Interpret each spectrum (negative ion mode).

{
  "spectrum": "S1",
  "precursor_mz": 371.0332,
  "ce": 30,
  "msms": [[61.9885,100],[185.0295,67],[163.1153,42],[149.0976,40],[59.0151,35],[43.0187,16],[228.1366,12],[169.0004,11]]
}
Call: Fragments with one fitting formula: 59.0151 C2H3O2-, 43.0187 C2H3O-. The spectrum may be mixed. Retention 197 s.

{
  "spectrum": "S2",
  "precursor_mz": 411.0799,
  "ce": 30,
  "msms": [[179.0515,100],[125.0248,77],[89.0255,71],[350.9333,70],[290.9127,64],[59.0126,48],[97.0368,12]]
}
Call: Tentative formulas, best first: C14H19O14- 0.52; C26H16ClO3- 0.17. If C14H19O14-: main product ions: 179.0515 C13H7O-, 125.0248 C6H5O3-, 89.0255 C3H5O3-, 59.0126 C2H3O2-. Retention 197 s.

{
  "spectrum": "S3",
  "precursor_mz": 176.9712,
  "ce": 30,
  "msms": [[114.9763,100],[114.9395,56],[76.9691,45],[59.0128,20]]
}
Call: Reads as inorganic or metal-containing ion. A better scan would help confirm this. Estimated probability 0.78. Retention 198 s.

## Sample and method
Mass spectrometer: ABI Sciex 6600 TripleTOF
Sample metadata: run type: pooled QC; method: HILIC, negative mode; chromatography: HILIC; ACQUITY UPLC BEH Amide (100 x 2.1mm,1.7um); material: Holobiont; sample source: holobiont
Project: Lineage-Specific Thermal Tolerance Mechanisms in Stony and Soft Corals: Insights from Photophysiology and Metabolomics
